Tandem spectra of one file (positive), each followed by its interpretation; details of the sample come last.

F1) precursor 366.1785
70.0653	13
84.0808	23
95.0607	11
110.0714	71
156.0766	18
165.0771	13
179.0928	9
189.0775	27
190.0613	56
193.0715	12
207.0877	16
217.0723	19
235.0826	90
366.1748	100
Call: Low-mass fragments fit 156.0766 C6H10N3O2+, 110.0714 C5H8N3+, 95.0607 C5H7N2+, 84.0808 C5H10N+, 70.0653 C4H8N+. Tentative formulas, best first: C16H24N5O5+ 0.26. Elutes at 167 s.

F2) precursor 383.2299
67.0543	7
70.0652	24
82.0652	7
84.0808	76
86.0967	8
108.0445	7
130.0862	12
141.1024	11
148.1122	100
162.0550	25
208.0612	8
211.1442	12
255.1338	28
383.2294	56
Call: Ion C18H31N4O5+, likely [M+H]+ of C18H30N4O5; structure open. Likely class: Carboxylic acids and derivatives. A better scan would help confirm this. Confidence 0.73. Elutes at 186 s.
Fragment ions: 383.2294 C18H31N4O5+ precursor; 255.1338 C12H19N2O4+; 211.1442 C11H19N2O2+; 208.0612 C10H10NO4+; 162.0550 C9H8NO2+; 148.1122 C10H14N+; 141.1024 C7H13N2O+; 130.0862 C6H12NO2+; 108.0445 C6H6NO+; 86.0967 C5H12N+; 84.0808 C5H10N+; 82.0652 C5H8N+; 70.0652 C4H8N+; 67.0543 C5H7+

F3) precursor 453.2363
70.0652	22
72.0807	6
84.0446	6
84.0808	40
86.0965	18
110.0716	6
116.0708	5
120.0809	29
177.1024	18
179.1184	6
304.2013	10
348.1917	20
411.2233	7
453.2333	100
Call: Low-mass fragments fit 120.0809 C8H10N+, 116.0708 C5H10NO2+, 110.0716 C5H8N3+, 86.0965 C5H12N+, 84.0808 C5H10N+, 84.0446 C4H6NO+, 72.0807 C4H10N+, 70.0652 C4H8N+. Elutes at 193 s.

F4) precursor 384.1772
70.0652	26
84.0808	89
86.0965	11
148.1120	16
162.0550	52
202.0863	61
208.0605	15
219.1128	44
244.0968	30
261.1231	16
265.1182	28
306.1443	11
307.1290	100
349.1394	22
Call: Best ion formula, uncertain: C17H26N3O7+. Confidence 0.64. Elutes at 191 s.
Fragment ions: 349.1394 C17H21N2O6+; 307.1290 C15H19N2O5+; 306.1443 C15H20N3O4+; 265.1182 C13H17N2O4+; 261.1231 C14H17N2O3+; 244.0968 C14H14NO3+; 219.1128 C12H15N2O2+; 208.0605 C10H10NO4+; 202.0863 C12H12NO2+; 162.0550 C9H8NO2+; 148.1120 C10H14N+; 86.0965 C5H12N+; 84.0808 C5H10N+; 70.0652 C4H8N+

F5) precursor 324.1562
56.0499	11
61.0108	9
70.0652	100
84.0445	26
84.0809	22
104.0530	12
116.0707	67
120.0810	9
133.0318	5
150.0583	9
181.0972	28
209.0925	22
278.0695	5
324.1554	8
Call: Ion C15H22N3O5+, likely [M+H]+ of C15H21N3O5; structure open. Confidence 0.80. Elutes at 175 s.
Structure candidates for C15H21N3O5 [M+H]+, most likely first: O=C1CCC(C(=O)N2CCCC2C(=O)N2CCCC2C(=O)O)N1 (in silico) (0.17); other (0.83)
Fragment ions: 324.1554 C15H22N3O5+ precursor; 209.0925 C10H13N2O3+; 181.0972 C9H13N2O2+; 120.0810 C8H10N+; 116.0707 C5H10NO2+; 84.0809 C5H10N+; 84.0445 C4H6NO+; 70.0652 C4H8N+; 56.0499 C3H6N+

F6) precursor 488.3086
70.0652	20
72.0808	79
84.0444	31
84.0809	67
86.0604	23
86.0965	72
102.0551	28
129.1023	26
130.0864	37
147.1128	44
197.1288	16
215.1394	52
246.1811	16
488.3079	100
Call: Ion C22H42N5O7+, likely [M+H]+ of C22H41N5O7; structure open. Likely class: Polypeptides. Confidence 0.85. Elutes at 159 s.
Structure candidates for C22H41N5O7 [M+H]+, most likely first: CC(C)CC(NC(=O)C(N)CCC(=O)O)C(=O)NC(C(=O)NC(CCCCN)C(=O)O)C(C)C (in silico) (0.05); CCC(C)C(NC(=O)C(N)CCC(=O)O)C(=O)NC(C(=O)NC(CCCCN)C(=O)O)C(C)C (in silico) (0.03); CC(C)CC(N)C(=O)NC(CCC(=O)O)C(=O)NC(C(=O)NC(CCCCN)C(=O)O)C(C)C (in silico) (0.03); other (0.89)
Fragment ions: 488.3079 C22H42N5O7+ precursor; 246.1811 C11H24N3O3+; 215.1394 C10H19N2O3+; 197.1288 C10H17N2O2+; 147.1128 C6H15N2O2+; 130.0864 C6H12NO2+; 129.1023 C6H13N2O+; 102.0551 C4H8NO2+; 86.0965 C5H12N+; 86.0604 C4H8NO+; 84.0809 C5H10N+; 84.0444 C4H6NO+; 72.0808 C4H10N+; 70.0652 C4H8N+

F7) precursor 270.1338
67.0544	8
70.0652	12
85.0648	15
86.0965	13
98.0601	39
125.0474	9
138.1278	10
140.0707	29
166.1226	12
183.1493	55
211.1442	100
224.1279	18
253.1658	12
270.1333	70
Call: The ion is C13H20NO5+. A better scan would help confirm this. Elutes at 163 s.

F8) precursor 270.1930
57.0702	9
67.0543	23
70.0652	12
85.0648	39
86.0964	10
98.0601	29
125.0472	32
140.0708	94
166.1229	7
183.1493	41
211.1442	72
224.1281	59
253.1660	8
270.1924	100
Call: [M+H]+ of C12H23N5O2; a weak lead is cyclo(L-Leu-Arg), CC(C)CC1NC(=O)C(CCCNC(=N)N)NC1=O or something close to it. Likely class: Carboxylic acids and derivatives. Confidence 0.52. Elutes at 172 s.
Structure candidates for C12H23N5O2 [M+H]+, most likely first: cyclo(L-Leu-Arg), CC(C)CC1NC(=O)C(CCCNC(=N)N)NC1=O (0.41); CCC(C)C1NC(=O)C(CCCNC(=N)N)NC1=O (in silico) (0.05); other (0.54)
Fragment ions: 270.1924 C12H24N5O2+ precursor; 253.1660 C12H21N4O2+; 211.1442 C11H19N2O2+; 183.1493 C10H19N2O+; 166.1229 C10H16NO+; 140.0708 C7H10NO2+; 125.0472 C6H7NO2+•; 98.0601 C5H8NO+; 86.0964 C5H12N+; 85.0648 C5H9O+; 70.0652 C4H8N+; 67.0543 C5H7+; 57.0702 C4H9+

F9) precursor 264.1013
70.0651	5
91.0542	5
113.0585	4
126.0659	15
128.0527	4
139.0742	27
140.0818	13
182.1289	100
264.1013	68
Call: Tentative formulas, best first: C9H18N3O4S+ 0.71. Under C9H18N3O4S+: peaks explained: 182.1289 C9H16N3O+, 140.0818 C6H10N3O+, 128.0527 C6H10NS+, 126.0659 C5H8N3O+, 91.0542 C7H7+, 70.0651 C4H8N+. Elutes at 141 s.

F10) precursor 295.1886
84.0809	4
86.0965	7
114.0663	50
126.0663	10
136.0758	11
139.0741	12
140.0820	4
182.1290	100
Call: Low-mass fragments fit 126.0663 C5H8N3O+, 114.0663 C4H8N3O+, 86.0965 C5H12N+. Tentative formulas, best first: C13H23N6O2+ 0.13. Elutes at 190 s.

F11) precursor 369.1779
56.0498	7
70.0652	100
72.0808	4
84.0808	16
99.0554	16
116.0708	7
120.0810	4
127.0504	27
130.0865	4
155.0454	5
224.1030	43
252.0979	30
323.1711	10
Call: Ion C16H25N4O6+, likely [M+H]+ of C16H24N4O6; structure open. Likely class: Carboxylic acids and derivatives. Confidence 0.89. Elutes at 166 s.
Fragment ions: 323.1711 C15H23N4O4+; 252.0979 C11H14N3O4+; 224.1030 C10H14N3O3+; 155.0454 C6H7N2O3+; 130.0865 C6H12NO2+; 127.0504 C5H7N2O2+; 120.0810 C8H10N+; 116.0708 C5H10NO2+; 99.0554 C4H7N2O+; 84.0808 C5H10N+; 72.0808 C4H10N+; 70.0652 C4H8N+; 56.0498 C3H6N+

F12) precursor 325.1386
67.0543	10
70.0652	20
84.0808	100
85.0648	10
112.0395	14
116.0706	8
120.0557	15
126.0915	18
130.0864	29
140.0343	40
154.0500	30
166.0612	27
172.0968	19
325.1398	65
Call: Low-mass fragments fit 172.0968 C8H14NO3+, 154.0500 C7H8NO3+, 140.0343 C6H6NO3+, 130.0864 C6H12NO2+, 126.0915 C7H12NO+, 120.0557 C6H6N3+, 116.0706 C5H10NO2+, 112.0395 C5H6NO2+, 85.0648 C5H9O+, 84.0808 C5H10N+, 70.0652 C4H8N+, 67.0543 C5H7+. Tentative formulas, best first: C15H21N2O6+ 0.40. Elutes at 173 s.

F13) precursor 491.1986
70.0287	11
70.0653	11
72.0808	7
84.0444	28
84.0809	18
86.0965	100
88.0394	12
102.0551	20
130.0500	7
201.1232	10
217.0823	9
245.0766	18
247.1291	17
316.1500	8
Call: Ion C19H31N4O11+, likely [M+H]+ of C19H30N4O11; structure open. Confidence 0.84. Elutes at 165 s.
Structure candidates for C19H30N4O11 [M+H]+, most likely first: CC(C)CC(NC(=O)C(CC(=O)O)NC(=O)C(N)CC(=O)O)C(=O)NC(CCC(=O)O)C(=O)O (in silico) (0.07); Asp-Leu-Glu-Asp, CC(C)CC(NC(=O)C(N)CC(=O)O)C(=O)NC(CCC(=O)O)C(=O)NC(CC(=O)O)C(=O)O (0.03); other (0.90)
Fragment ions: 316.1500 C13H22N3O6+; 247.1291 C10H19N2O5+; 245.0766 C9H13N2O6+; 217.0823 C8H13N2O5+; 201.1232 C9H17N2O3+; 130.0500 C5H8NO3+; 102.0551 C4H8NO2+; 88.0394 C3H6NO2+; 86.0965 C5H12N+; 84.0809 C5H10N+; 84.0444 C4H6NO+; 72.0808 C4H10N+; 70.0653 C4H8N+; 70.0287 C3H4NO+

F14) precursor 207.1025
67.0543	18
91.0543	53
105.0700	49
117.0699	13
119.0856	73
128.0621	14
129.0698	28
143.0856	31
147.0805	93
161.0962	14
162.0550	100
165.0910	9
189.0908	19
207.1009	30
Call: The ion is C12H15O3+. Confidence 1.00. Elutes at 193 s.
Fragment ions: 207.1009 C12H15O3+ precursor; 189.0908 C12H13O2+; 165.0910 C10H13O2+; 161.0962 C11H13O+; 147.0805 C10H11O+; 143.0856 C11H11+; 129.0698 C10H9+; 128.0621 C10H8+•; 119.0856 C9H11+; 117.0699 C9H9+; 105.0700 C8H9+; 91.0543 C7H7+; 67.0543 C5H7+

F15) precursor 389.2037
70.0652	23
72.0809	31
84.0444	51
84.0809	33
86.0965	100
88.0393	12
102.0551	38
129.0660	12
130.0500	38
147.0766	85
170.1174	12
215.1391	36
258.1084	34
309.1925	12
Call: [M+H]+ of C16H28N4O7; a weak lead is Leu-Glu-Gln, CC(C)CC(N)C(=O)NC(CCC(=O)O)C(=O)NC(CCC(N)=O)C(=O)O or something close to it. Confidence 0.51. Elutes at 186 s.
Fragment ions: 309.1925 C15H25N4O3+; 258.1084 C10H16N3O5+; 215.1391 C10H19N2O3+; 170.1174 C9H16NO2+; 147.0766 C5H11N2O3+; 130.0500 C5H8NO3+; 129.0660 C5H9N2O2+; 102.0551 C4H8NO2+; 88.0393 C3H6NO2+; 86.0965 C5H12N+; 84.0809 C5H10N+; 84.0444 C4H6NO+; 72.0809 C4H10N+; 70.0652 C4H8N+

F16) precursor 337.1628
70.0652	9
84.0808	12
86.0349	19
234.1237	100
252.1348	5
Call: Low-mass fragments fit 84.0808 C5H10N+, 70.0652 C4H8N+. Elutes at 188 s.

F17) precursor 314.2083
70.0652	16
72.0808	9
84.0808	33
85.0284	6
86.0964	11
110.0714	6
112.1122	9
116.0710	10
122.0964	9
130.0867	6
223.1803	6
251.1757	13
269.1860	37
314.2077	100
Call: Best ion formula, uncertain: C15H28N3O4+. The call may need more than this one scan. Confidence 0.79. Elutes at 189 s.
Structure candidates for C15H27N3O4 [M+H]+, most likely first: Val-Val-Pro, CC(C)C(N)C(=O)NC(C(=O)N1CCCC1C(=O)O)C(C)C (0.32); other (0.68)
Fragment ions: 314.2077 C15H28N3O4+ precursor; 269.1860 C14H25N2O3+; 251.1757 C14H23N2O2+; 223.1803 C13H23N2O+; 130.0867 C6H12NO2+; 122.0964 C8H12N+; 116.0710 C5H10NO2+; 112.1122 C7H14N+; 110.0714 C5H8N3+; 86.0964 C5H12N+; 85.0284 C4H5O2+; 84.0808 C5H10N+; 72.0808 C4H10N+; 70.0652 C4H8N+

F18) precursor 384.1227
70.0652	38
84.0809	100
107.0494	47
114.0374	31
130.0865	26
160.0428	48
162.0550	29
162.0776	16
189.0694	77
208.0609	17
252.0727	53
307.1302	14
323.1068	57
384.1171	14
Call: Ion C16H22N3O6S+, likely [M+H]+ of C16H21N3O6S; structure open. Confidence 0.73. Elutes at 145 s.
Structure candidates for C16H21N3O6S [M+H]+, most likely first: amoxicilloic acid, CC1(C)SC(C(NC(=O)C(N)c2ccc(O)cc2)C(=O)O)NC1C(=O)O (0.50); CC(C)(S)C(N=CC(NC(=O)C(N)c1ccc(O)cc1)C(=O)O)C(=O)O (0.04); other (0.46)
Fragment ions: 323.1068 C15H19N2O4S+; 307.1302 C15H19N2O5+; 252.0727 C15H12N2S+•; 208.0609 C10H10NO4+; 162.0550 C9H8NO2+; 160.0428 C6H10NO2S+; 130.0865 C6H12NO2+; 114.0374 C5H8NS+; 107.0494 C7H7O+; 84.0809 C5H10N+; 70.0652 C4H8N+

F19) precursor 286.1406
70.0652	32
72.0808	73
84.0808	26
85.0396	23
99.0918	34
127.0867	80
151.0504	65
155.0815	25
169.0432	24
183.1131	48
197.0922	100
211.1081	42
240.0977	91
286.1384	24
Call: Best ion formula, uncertain: C12H20N3O5+. Confidence 0.68. Elutes at 161 s.
Structure candidates for C12H19N3O5 [M+H]+, most likely first: CC(NC(=O)CC1N=C(O)C(C(C)C)N=C1O)C(=O)O (in silico) (0.09); Glycyl-prolyl-hydroxyproline, NCC(=O)N1CCCC1C(=O)N1CC(O)CC1C(=O)O (0.05); other (0.86)
Fragment ions: 286.1384 C12H20N3O5+ precursor; 240.0977 C10H14N3O4+; 211.1081 C10H15N2O3+; 197.0922 C9H13N2O3+; 183.1131 C9H15N2O2+; 155.0815 C7H11N2O2+; 151.0504 C7H7N2O2+; 127.0867 C6H11N2O+; 99.0918 C5H11N2+; 85.0396 C3H5N2O+; 84.0808 C5H10N+; 72.0808 C4H10N+; 70.0652 C4H8N+

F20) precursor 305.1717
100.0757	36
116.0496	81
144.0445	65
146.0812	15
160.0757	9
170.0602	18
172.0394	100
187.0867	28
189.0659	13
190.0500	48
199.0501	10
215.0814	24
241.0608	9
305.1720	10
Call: Ion C13H25N2O6+, likely [M+H]+ of C13H24N2O6; structure open. Confidence 0.74. Elutes at 189 s.
Fragment ions: 305.1720 C13H25N2O6+ precursor; 189.0659 C10H9N2O2+; 187.0867 C11H11N2O+; 160.0757 C10H10NO+; 146.0812 C6H12NO3+; 144.0445 C9H6NO+; 116.0496 C8H6N+; 100.0757 C5H10NO+

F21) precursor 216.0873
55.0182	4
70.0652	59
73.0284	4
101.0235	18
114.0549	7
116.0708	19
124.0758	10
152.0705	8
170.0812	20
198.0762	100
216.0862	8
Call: Likely Succinyl-L-proline, O=C(O)CCC(=O)N1CCCC1C(=O)O (C9H13NO5, [M+H]+). Likely class: Carboxylic acids and derivatives. Confidence 0.78. Elutes at 145 s.
Structure candidates for C9H13NO5 [M+H]+, most likely first: Succinyl-L-proline, O=C(O)CCC(=O)N1CCCC1C(=O)O (0.78); other (0.22)
Fragment ions: 216.0862 C9H14NO5+ precursor; 198.0762 C9H12NO4+; 170.0812 C8H12NO3+; 152.0705 C8H10NO2+; 124.0758 C7H10NO+; 116.0708 C5H10NO2+ (piece *N1CCCC1C(=O)O); 114.0549 C5H8NO2+ (piece *N1CCCC1C(=O)O); 101.0235 C4H5O3+ (piece *C(=O)CCC(=O)O); 73.0284 C3H5O2+; 70.0652 C4H8N+ pyrrolinium (proline/pyrrolidine immonium); 55.0182 C3H3O+

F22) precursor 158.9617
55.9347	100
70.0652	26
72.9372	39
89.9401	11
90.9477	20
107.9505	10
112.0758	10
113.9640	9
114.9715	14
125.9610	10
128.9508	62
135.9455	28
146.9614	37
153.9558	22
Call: Reads as inorganic or metal-containing ion. Confidence 0.80. Elutes at 141 s.

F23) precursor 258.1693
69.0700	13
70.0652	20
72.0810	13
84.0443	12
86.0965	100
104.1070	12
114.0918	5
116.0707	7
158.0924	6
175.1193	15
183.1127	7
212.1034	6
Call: Low-mass fragments fit 116.0707 C5H10NO2+, 104.1070 C5H14NO+, 86.0965 C5H12N+, 84.0443 C4H6NO+, 72.0810 C4H10N+, 70.0652 C4H8N+, 69.0700 C5H9+. Elutes at 158 s.

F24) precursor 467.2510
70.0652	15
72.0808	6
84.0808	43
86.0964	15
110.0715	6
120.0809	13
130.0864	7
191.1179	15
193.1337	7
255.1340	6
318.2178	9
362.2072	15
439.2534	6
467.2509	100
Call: Best ion formula, uncertain: C22H35N4O7+. A better scan would help confirm this. Confidence 0.71. Elutes at 193 s.
Fragment ions: 467.2509 C22H35N4O7+ precursor; 362.2072 C19H28N3O4+; 318.2178 C18H28N3O2+; 255.1340 C12H19N2O4+; 193.1337 C11H17N2O+; 191.1179 C11H15N2O+; 130.0864 C6H12NO2+; 120.0809 C8H10N+; 110.0715 C5H8N3+; 86.0964 C5H12N+; 84.0808 C5H10N+; 72.0808 C4H10N+; 70.0652 C4H8N+

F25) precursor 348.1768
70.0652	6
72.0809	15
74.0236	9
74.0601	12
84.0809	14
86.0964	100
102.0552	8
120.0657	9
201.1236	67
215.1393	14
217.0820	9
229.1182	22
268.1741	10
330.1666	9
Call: [M+H]+ of C14H25N3O7; a weak lead is Ile-Asp-Thr, CCC(C)C(N)C(=O)NC(CC(=O)O)C(=O)NC(C(=O)O)C(C)O or something close to it. Likely class: Polypeptides. Confidence 0.52. Elutes at 167 s.
Structure candidates for C14H25N3O7 [M+H]+, most likely first: Ile-Asp-Thr, CCC(C)C(N)C(=O)NC(CC(=O)O)C(=O)NC(C(=O)O)C(C)O (0.35); Leu-Asp-Thr, CC(C)CC(N)C(=O)NC(CC(=O)O)C(=O)NC(C(=O)O)C(C)O (0.05); other (0.60)
Fragment ions: 330.1666 C14H24N3O6+; 229.1182 C10H17N2O4+; 217.0820 C8H13N2O5+; 215.1393 C10H19N2O3+; 201.1236 C9H17N2O3+; 120.0657 C4H10NO3+; 102.0552 C4H8NO2+; 86.0964 C5H12N+; 84.0809 C5H10N+; 74.0601 C3H8NO+; 74.0236 C2H4NO2+; 72.0809 C4H10N+; 70.0652 C4H8N+

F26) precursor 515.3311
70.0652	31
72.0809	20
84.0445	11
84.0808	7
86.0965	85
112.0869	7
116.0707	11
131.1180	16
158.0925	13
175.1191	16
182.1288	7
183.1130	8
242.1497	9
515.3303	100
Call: Best ion formula, uncertain: C22H43N8O6+. Confidence 0.71. Elutes at 172 s.
Fragment ions: 515.3303 C22H43N8O6+ precursor; 242.1497 C11H20N3O3+; 183.1130 C9H15N2O2+; 182.1288 C9H16N3O+; 175.1191 C6H15N4O2+; 158.0925 C6H12N3O2+; 131.1180 C6H15N2O+; 116.0707 C5H10NO2+; 112.0869 C5H10N3+; 86.0965 C5H12N+; 84.0808 C5H10N+; 84.0445 C4H6NO+; 72.0809 C4H10N+; 70.0652 C4H8N+

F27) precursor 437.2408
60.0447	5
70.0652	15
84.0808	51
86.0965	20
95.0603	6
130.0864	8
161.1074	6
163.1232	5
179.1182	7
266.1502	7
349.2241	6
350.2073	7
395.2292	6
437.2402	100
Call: Losses from the precursor: C2H2O to 395.2292. Low-mass fragments fit 163.1232 C10H15N2+, 161.1074 C10H13N2+, 130.0864 C6H12NO2+, 95.0603 C5H7N2+, 86.0965 C5H12N+, 84.0808 C5H10N+, 70.0652 C4H8N+, 60.0447 C2H6NO+. Tentative formulas, best first: C21H33N4O6+ 0.40. Elutes at 184 s.

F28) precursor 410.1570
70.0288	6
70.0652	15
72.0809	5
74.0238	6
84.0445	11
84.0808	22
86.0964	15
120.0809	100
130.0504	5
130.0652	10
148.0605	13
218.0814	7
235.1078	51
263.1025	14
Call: [M+H]+ of C18H23N3O8; probably Asp-Phe-Glu, NC(CC(=O)O)C(=O)NC(Cc1ccccc1)C(=O)NC(CCC(=O)O)C(=O)O or a near isomer. Confidence 0.72. Elutes at 185 s.
Structure candidates for C18H23N3O8 [M+H]+, most likely first: Asp-Phe-Glu, NC(CC(=O)O)C(=O)NC(Cc1ccccc1)C(=O)NC(CCC(=O)O)C(=O)O (0.72); other (0.28)
Fragment ions: 263.1025 C13H15N2O4+; 235.1078 C12H15N2O3+; 218.0814 C12H12NO3+; 148.0605 C5H10NO4+; 130.0652 C9H8N+; 130.0504 C5H8NO3+; 120.0809 C8H10N+; 86.0964 C5H12N+; 84.0808 C5H10N+; 84.0445 C4H6NO+; 74.0238 C2H4NO2+; 72.0809 C4H10N+; 70.0652 C4H8N+; 70.0288 C3H4NO+

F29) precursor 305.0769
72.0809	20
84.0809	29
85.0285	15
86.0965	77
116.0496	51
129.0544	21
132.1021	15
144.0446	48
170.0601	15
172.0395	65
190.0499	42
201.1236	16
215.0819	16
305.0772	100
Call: Ion C14H13N2O6+, likely [M+H]+ of C14H12N2O6; structure open. Likely class: Carboxylic acids and derivatives. Confidence 0.96. Elutes at 153 s.
Fragment ions: 305.0772 C14H13N2O6+ precursor; 215.0819 C12H11N2O2+; 190.0499 C10H8NO3+; 172.0395 C10H6NO2+; 170.0601 C11H8NO+; 144.0446 C9H6NO+; 129.0544 C6H9O3+; 116.0496 C8H6N+; 85.0285 C4H5O2+

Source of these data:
Organism or sample type: Mus musculus
Instrument: Q Exactive
Sample: material: feces; method: Q Exactive; strain: C57BL/6J
Study: Hyperglycemic Gut Antibiotic Resilience
Tags: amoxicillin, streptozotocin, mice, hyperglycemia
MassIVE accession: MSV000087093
